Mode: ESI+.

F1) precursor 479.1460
25-100%: 251.0682 [C14H12NaO3+], 479.1475 [C28H24NaO6+ precursor]
5-25%: 252.0739, 269.0799, 477.2210
0-5%: 194.0944, 196.1134, 229.0866 [C14H13O3+], 257.0795, 270.0844, 405.1269, 470.1616, 470.6663, 476.2116
Assignment: Composition C28H24NaO6+; not identified further. A better scan would help confirm this. (p = 0.97). Eluted at 419 s.

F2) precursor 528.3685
25-100%: 528.3683 [C32H50NO5+ precursor]
0-5%: 83.0473, 100.0758 [C5H10NO+], 123.0807 [C8H11O+], 133.1004 [C10H13+], 145.0997, 147.1172 [C11H15+], 159.1160 [C12H15+], 189.0530, 196.1129 [C14H14N+], 205.1583 [C14H21O+], 311.2372 [C22H31O+], 451.3234, 511.3828
Assignment: Ion formula probably C32H50NO5+. A better scan would help confirm this. (p = 0.82). Eluted at 424 s.

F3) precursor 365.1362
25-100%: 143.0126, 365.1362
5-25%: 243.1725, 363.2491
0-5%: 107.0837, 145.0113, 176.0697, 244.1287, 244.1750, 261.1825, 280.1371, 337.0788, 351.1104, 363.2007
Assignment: Composition C20H22NaO5+; not identified further. This ion alone may not settle the call. Eluted at 424 s.

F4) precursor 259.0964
25-100%: 229.0492 [C13H9O4+ (C2H6 lost)], 259.0971 [C15H15O4+ precursor]
5-25%: 175.0340, 189.0537 [C11H9O3+ (C4H6O lost)], 201.0516, 205.0500 [C11H9O4+ (C4H6 lost)], 217.0493 [C12H9O4+ (C3H6 lost)], 227.0704 [C14H11O3+ (CH4O lost)]
0-5%: 203.0671, 217.0873, 230.0536, 235.0885, 243.0647 [C14H11O4+ (CH4 lost)], 244.0713
Assignment: Ion formula probably C15H15O4+. May be an in-source fragment. (p = 0.51). Eluted at 419 s.

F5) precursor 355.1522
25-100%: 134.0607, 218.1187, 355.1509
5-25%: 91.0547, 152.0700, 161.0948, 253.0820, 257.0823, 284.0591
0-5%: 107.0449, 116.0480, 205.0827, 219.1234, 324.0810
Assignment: Composition C19H24NaO5+; not identified further. This ion alone may not settle the call. Much of the strong signal is not assigned to this ion. Eluted at 420 s.

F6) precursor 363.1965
25-100%: 143.0137, 243.1722 [C15H24NaO+]
5-25%: 144.0168, 145.0118, 244.1767, 261.1852 [C17H25O2+], 363.1969
0-5%: 81.0318, 81.0705, 95.0852, 107.0855 [C8H11+], 161.0250, 163.1492, 203.1804
Assignment: Ion formula probably C19H32NaO3S+. (p = 0.53). Eluted at 422 s.

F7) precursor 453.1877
25-100%: 229.0866 [C14H13O3+], 453.1873 [C24H30NaO7+ precursor]
5-25%: 159.0441 [C10H7O2+], 161.1339, 175.0373 [C8H8NaO3+], 187.0391 [C11H7O3+], 189.0583, 230.0856, 451.2683
0-5%: 135.1169 [C10H15+], 173.1346, 201.0533 [C10H10NaO3+], 245.0787 [C12H14NaO4+], 259.0936 [C13H16NaO4+]
Assignment: Ion formula probably C24H30NaO7+. (p = 0.60). Eluted at 425 s.

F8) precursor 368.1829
25-100%: 176.0704 [C10H10NO2+], 368.1836 [C20H27NNaO4+ precursor]
5-25%: 197.0445 [C10H8NNaO2+•], 198.0522 [C10H9NNaO2+]
0-5%: 125.0581, 131.0487, 177.0738, 178.0782, 189.0582, 199.0565, 264.0693, 264.1369, 266.1096, 267.1212
Assignment: Ion C20H27NNaO4+, likely [M+Na]+ of C20H27NO4; structure open. (p = 0.77). Eluted at 426 s.

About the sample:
Source: Citrus sinensis
Acquired on: maXis 4G
Preparation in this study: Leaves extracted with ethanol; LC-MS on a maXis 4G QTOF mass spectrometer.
Method: maXis 4G LC-MS
Material: leaf
Extract: ethanol
Title: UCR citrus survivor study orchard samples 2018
